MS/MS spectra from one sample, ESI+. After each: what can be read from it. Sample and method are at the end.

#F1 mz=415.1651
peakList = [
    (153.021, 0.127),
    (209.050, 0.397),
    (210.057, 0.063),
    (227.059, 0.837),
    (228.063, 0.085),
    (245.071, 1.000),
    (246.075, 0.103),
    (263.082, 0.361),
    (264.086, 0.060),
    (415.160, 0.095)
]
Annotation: Formula candidates: C17H27N4O6S+, score 0.08. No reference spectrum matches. tR 4.3 min.

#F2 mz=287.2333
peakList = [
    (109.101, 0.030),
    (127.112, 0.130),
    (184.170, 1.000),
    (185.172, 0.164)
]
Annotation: Likely carboxymethyl-dimethyl-[3-(octanoylamino)propyl]azanium, CCCCCCCC(=O)NCCC[N+](C)(C)CC(=O)[O-] (C15H30N2O3, [M+H]+). tR 4.4 min.
Assigned peaks: 127.112 = C8H15O+; 184.170 = C11H22NO+
Candidates for C15H30N2O3 [M+H]+, with the chance of each: carboxymethyl-dimethyl-[3-(octanoylamino)propyl]azanium, CCCCCCCC(=O)NCCC[N+](C)(C)CC(=O)[O-] (0.82); not listed (0.18)

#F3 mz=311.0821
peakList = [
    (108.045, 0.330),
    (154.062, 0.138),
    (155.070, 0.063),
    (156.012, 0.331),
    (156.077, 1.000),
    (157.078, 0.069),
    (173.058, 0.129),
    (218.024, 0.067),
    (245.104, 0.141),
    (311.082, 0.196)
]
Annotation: Likely Sulfadimethoxine, COc1cc(NS(=O)(=O)c2ccc(N)cc2)nc(OC)n1 (C12H14N4O4S, [M+H]+). Likely class: Benzene and substituted derivatives. tR 4.7 min.
Assigned peaks: 108.045 = C6H6NO+; 155.070 = C8H11O3+; 156.012 = C6H6NO2S+; 156.077 = C6H10N3O2+; 218.024 = C6H8N3O4S+ (C6H7N lost); 245.104 = C12H13N4O2+ (H2O2S lost); 311.082 = C12H15N4O4S+ (precursor)
Candidates for C12H14N4O4S [M+H]+, with the chance of each: Sulfadimethoxine, COc1cc(NS(=O)(=O)c2ccc(N)cc2)nc(OC)n1 (0.78); sulphamoprine, COc1cc(OC)nc(NS(=O)(=O)c2ccc(N)cc2)n1 (0.09); Sulfadoxine, COc1ncnc(NS(=O)(=O)c2ccc(N)cc2)c1OC (0.05); not listed (0.08)

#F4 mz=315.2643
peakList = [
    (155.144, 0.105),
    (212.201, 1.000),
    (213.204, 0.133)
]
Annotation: Tentatively 2-[3-(decanoylamino)propyl-dimethylazaniumyl]acetate, CCCCCCCCCC(=O)NCCC[N+](C)(C)CC(=O)[O-] (C17H34N2O3, [M+H]+). tR 5.3 min.
Assigned peaks: 155.144 = C10H19O+; 212.201 = C13H26NO+
Candidates for C17H34N2O3 [M+H]+, with the chance of each: 2-[3-(decanoylamino)propyl-dimethylazaniumyl]acetate, CCCCCCCCCC(=O)NCCC[N+](C)(C)CC(=O)[O-] (0.54); not listed (0.46)

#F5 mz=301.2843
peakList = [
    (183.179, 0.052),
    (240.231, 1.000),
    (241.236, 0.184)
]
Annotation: Likely lauramidopropyl dimethylamine oxide, CCCCCCCCCCCC(=O)NCCC[N+](C)(C)[O-] or a close isomer (C17H36N2O2, [M+H]+). Likely class: Fatty Acyls. tR 6.2 min.
Assigned peaks: 240.231 = C15H30NO+ (C2H7NO lost)
Candidates for C17H36N2O2 [M+H]+, with the chance of each: lauramidopropyl dimethylamine oxide, CCCCCCCCCCCC(=O)NCCC[N+](C)(C)[O-] (0.76); not listed (0.24)

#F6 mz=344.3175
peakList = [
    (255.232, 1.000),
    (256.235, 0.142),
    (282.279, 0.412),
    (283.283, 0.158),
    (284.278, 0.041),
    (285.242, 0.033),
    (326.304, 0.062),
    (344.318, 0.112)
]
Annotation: Best ion formula, uncertain: C20H42NO3+. tR 7.5 min.
Assigned peaks: 255.232 = C16H31O2+ (C4H11NO lost); 282.279 = C18H36NO+ (C2H6O2 lost); 326.304 = C20H40NO2+ (H2O lost); 344.318 = C20H42NO3+ (precursor)

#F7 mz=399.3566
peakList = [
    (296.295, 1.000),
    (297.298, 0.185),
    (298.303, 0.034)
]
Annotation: Likely pendecamaine, CCCCCCCCCCCCCCCC(=O)NCCC[N+](C)(C)CC(=O)[O-] or a close isomer (C23H46N2O3, [M+H]+). Likely class: Carboxylic acids and derivatives. tR 7.7 min.
Assigned peaks: 296.295 = C19H38NO+
Candidates for C23H46N2O3 [M+H]+, with the chance of each: pendecamaine, CCCCCCCCCCCCCCCC(=O)NCCC[N+](C)(C)CC(=O)[O-] (0.80); not listed (0.20)

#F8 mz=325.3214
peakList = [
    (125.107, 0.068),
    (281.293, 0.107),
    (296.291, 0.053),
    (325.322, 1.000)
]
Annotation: Best ion formula, uncertain: C20H41N2O+. tR 7.8 min.
Assigned peaks: 125.107 = C7H13N2+; 281.293 = C18H37N2+ (C2H4O lost); 325.322 = C20H41N2O+ (precursor)
Candidates, with the chance of each: 2-(2-pentadecyl-4,5-dihydroimidazol-1-yl)ethanol, CCCCCCCCCCCCCCCC1=NCCN1CCO as [M+H]+ (0.06); CCCCCCCCCCCCCCC1=NCC[N+]1(C)CCO as [M]+ (0.05); 1-(2-pentadecyl-4,5-dihydro-1H-imidazol-3-ium-3-yl)ethanol, CCCCCCCCCCCCCCCC1=[N+](C(C)O)CCN1 as [M+H]+ (0.03); not listed (0.86)

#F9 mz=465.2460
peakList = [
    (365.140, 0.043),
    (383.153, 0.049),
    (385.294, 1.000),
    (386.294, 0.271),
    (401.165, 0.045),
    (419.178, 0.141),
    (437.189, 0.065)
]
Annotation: Tentatively CCCCCCCCCCCCOCCOCCOCCOCCOS(=O)(=O)O or a related isomer (C20H42O8S, [M+Na]+). tR 7.9 min.
Assigned peaks: 385.294 = C20H42NaO5+ (SO3 lost)
Candidates for C20H42O8S [M+Na]+, with the chance of each: CCCCCCCCCCCCOCCOCCOCCOCCOS(=O)(=O)O (0.66); not listed (0.34)

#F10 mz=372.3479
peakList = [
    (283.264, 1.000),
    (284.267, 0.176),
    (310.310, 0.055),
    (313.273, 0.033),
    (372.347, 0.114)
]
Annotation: Tentatively 2-hexadecanoyloxyethyl-(2-hydroxyethyl)-dimethylazanium, CCCCCCCCCCCCCCCC(=O)OCC[N+](C)(C)CCO or a related isomer (C22H46NO3, [M]+). Likely class: Organonitrogen compounds. tR 8.2 min.
Assigned peaks: 283.264 = C18H35O2+ (C4H11NO lost); 310.310 = C20H40NO+ (C2H6O2 lost); 372.347 = C22H46NO3+ (precursor)
Candidates for C22H46NO3 [M]+, with the chance of each: 2-hexadecanoyloxyethyl-(2-hydroxyethyl)-dimethylazanium, CCCCCCCCCCCCCCCC(=O)OCC[N+](C)(C)CCO (0.63); not listed (0.37)

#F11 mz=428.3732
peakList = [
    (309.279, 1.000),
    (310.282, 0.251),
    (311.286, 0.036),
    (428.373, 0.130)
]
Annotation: Tentatively CCCCCCCCC=CCCCCCCCC(=O)OCC[N+](C)(CCO)CCO or a related isomer (C25H50NO4, [M]+). tR 8.2 min.
Assigned peaks: 309.279 = C20H37O2+; 428.373 = C25H50NO4+ (precursor)
Candidates for C25H50NO4 [M]+, with the chance of each: CCCCCCCCC=CCCCCCCCC(=O)OCC[N+](C)(CCO)CCO (0.59); not listed (0.41)

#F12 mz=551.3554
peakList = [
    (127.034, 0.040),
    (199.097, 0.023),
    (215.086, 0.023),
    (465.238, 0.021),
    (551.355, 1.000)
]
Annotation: Best ion formula, uncertain: C31H51O8+. tR 8.4 min.

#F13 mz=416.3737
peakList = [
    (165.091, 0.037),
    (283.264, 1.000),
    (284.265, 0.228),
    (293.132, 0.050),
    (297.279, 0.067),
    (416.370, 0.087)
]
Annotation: Best ion formula, uncertain: C24H50NO4+. tR 8.6 min.
Assigned peaks: 283.264 = C18H35O2+; 297.279 = C19H37O2+; 416.370 = C24H50NO4+ (precursor)

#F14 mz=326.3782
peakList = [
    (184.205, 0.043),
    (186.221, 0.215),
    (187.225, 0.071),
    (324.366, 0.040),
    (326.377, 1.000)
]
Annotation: Tentatively Didecyl-dimethylammonium, CCCCCCCCCC[N+](C)(C)CCCCCCCCCC or a related isomer (C22H48N, [M]+). Likely class: Organonitrogen compounds. tR 8.8 min.
Assigned peaks: 184.205 = C12H26N+; 186.221 = C12H28N+; 326.377 = C22H48N+ (precursor)
Candidates for C22H48N [M]+, with the chance of each: Didecyl-dimethylammonium, CCCCCCCCCC[N+](C)(C)CCCCCCCCCC (0.63); decyl-dimethyl-(8-methylnonyl)azanium, CCCCCCCCCC[N+](C)(C)CCCCCCCC(C)C (0.05); not listed (0.32)

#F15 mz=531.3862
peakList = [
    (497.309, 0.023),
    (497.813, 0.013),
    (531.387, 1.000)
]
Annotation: Best ion formula, uncertain: C27H56NaO8+. This ion alone may not settle the call. tR 8.8 min.

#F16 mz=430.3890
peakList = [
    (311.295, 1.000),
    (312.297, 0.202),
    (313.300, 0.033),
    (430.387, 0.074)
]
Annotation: Tentatively bis(2-hydroxyethyl)-methyl-(2-octadecanoyloxyethyl)azanium, CCCCCCCCCCCCCCCCCC(=O)OCC[N+](C)(CCO)CCO or a related isomer (C25H52NO4, [M]+). tR 8.9 min.
Assigned peaks: 311.295 = C20H39O2+; 430.387 = C25H52NO4+ (precursor)
Candidates, with the chance of each: bis(2-hydroxyethyl)-methyl-(2-octadecanoyloxyethyl)azanium, CCCCCCCCCCCCCCCCCC(=O)OCC[N+](C)(CCO)CCO as [M]+ (0.62); 2-(2-prop-2-enoxyethoxy)ethyl octadecanoate, C=CCOCCOCCOC(=O)CCCCCCCCCCCCCCCCC as [M+NH4]+ (0.04); 2-[2-[2-(methylamino)ethoxy]ethoxy]ethyl octadecanoate, CCCCCCCCCCCCCCCCCC(=O)OCCOCCOCCNC as [M+H]+ (0.03); not listed (0.31)

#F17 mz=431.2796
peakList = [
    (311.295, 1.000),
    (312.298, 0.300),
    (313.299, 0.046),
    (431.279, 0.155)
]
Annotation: The ion is C26H39O5+. This scan alone may not settle the call. tR 8.9 min.

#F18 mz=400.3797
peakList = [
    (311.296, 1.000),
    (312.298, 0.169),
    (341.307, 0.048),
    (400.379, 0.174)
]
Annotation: Tentatively 2-hydroxyethyl-dimethyl-(2-octadecanoyloxyethyl)azanium, CCCCCCCCCCCCCCCCCC(=O)OCC[N+](C)(C)CCO or a related isomer (C24H50NO3, [M]+). tR 9.0 min.
Assigned peaks: 311.296 = C20H39O2+ (C4H11NO lost); 341.307 = C21H41O3+ (C3H9N lost); 400.379 = C24H50NO3+ (precursor)
Candidates for C24H50NO3 [M]+, with the chance of each: 2-hydroxyethyl-dimethyl-(2-octadecanoyloxyethyl)azanium, CCCCCCCCCCCCCCCCCC(=O)OCC[N+](C)(C)CCO (0.59); not listed (0.41)

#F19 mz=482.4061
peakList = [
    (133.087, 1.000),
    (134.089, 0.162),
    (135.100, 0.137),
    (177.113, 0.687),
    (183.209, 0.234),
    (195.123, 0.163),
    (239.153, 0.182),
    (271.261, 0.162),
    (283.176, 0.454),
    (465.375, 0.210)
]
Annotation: Ion C25H56NO7+, likely [M+NH4]+ of C25H52O7; structure open. tR 9.1 min.
Assigned peaks: 135.100 = C6H15O3+; 183.209 = C13H27+; 195.123 = C8H19O5+; 283.176 = C12H27O7+; 465.375 = C25H53O7+ (NH3 lost)
Candidates for C25H52O7 [M+NH4]+, with the chance of each: CCCCCCCCCCCCCOCCOCCOCCOCCOCCOCCO (0.24); CCCCCCCCCCCC(C)OCCOCCOCCOCCOCCOCCO (in silico) (0.08); not listed (0.68)

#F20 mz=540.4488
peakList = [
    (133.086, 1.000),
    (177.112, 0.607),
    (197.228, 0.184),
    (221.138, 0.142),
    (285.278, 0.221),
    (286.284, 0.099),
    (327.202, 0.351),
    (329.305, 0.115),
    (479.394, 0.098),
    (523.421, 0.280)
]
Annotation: Ion C28H62NO8+, likely [M+NH4]+ of C28H58O8; structure open. Likely class: Organooxygen compounds. This scan alone may not settle the call. tR 9.6 min.
Assigned peaks: 197.228 = C14H29+; 285.278 = C18H37O2+; 327.202 = C14H31O8+; 479.394 = C26H55O7+ (C2H7NO lost); 523.421 = C28H59O8+ (NH3 lost)
Candidates for C28H58O8 [M+NH4]+, with the chance of each: CCCCCCCCCCCCCCOCCOCCOCCOCCOCCOCCOCCO (0.36); not listed (0.64)

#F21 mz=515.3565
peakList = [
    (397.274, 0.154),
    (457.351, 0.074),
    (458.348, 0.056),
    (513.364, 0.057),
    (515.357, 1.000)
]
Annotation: Best ion formula, uncertain: C26H52NaO8+. tR 9.6 min.

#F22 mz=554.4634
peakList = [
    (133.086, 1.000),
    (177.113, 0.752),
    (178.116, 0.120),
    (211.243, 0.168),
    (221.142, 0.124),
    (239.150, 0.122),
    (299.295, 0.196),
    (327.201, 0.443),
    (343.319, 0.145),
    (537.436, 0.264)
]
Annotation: Tentatively CCCCCCCCCCCCCCCOCCOCCOCCOCCOCCOCCOCCO or a related isomer (C29H60O8, [M+NH4]+). Likely class: Organooxygen compounds. tR 10.0 min.
Assigned peaks: 211.243 = C15H31+; 239.150 = C10H23O6+; 299.295 = C19H39O2+; 327.201 = C14H31O8+; 537.436 = C29H61O8+ (NH3 lost)
Candidates for C29H60O8 [M+NH4]+, with the chance of each: CCCCCCCCCCCCCCCOCCOCCOCCOCCOCCOCCOCCO (0.54); not listed (0.46)

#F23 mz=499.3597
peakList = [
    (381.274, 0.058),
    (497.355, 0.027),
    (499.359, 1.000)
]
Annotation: Ion C26H52NaO7+, likely [M+Na]+ of C26H52O7; structure open. Likely class: Fatty Acyls. This scan alone may not settle the call. tR 10.4 min.
Candidates for C26H52O7 [M+Na]+, with the chance of each: CCCCCCCCCCCCCCCC(=O)OCCOCCOCCOCCOCCO (0.33); CCCCCCCCOCCOCCOCCOCCOCCOC(=O)CCCCCCC (0.05); not listed (0.62)

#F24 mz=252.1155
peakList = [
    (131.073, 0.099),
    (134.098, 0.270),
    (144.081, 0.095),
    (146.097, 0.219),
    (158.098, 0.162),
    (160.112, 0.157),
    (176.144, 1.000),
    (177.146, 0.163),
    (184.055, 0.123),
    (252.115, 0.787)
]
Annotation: Neutral losses: C5H8 to 184.055. Formula candidates: C12H18N3OS+, score 0.21; C14H19ClNO+, score 0.11. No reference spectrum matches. tR 14.2 min.

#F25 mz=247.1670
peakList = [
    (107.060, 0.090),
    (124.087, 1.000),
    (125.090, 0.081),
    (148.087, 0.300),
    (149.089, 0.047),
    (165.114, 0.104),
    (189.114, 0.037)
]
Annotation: Best ion formula, uncertain: C12H19N6+. tR 14.2 min.
Assigned peaks: 107.060 = C6H7N2+; 124.087 = C6H10N3+; 148.087 = C8H10N3+ (C4H9N3 lost); 165.114 = C8H13N4+ (C4H6N2 lost)

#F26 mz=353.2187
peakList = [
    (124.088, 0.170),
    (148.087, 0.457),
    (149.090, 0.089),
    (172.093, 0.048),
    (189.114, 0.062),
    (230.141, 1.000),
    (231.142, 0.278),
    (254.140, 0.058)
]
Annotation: Formula candidates: C17H29N4O4+, score 0.16. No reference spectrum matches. tR 14.4 min.

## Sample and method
Source given for the study: Homo sapiens
Acquired on: maXis
This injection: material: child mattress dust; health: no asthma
Data set: Mattress Dust
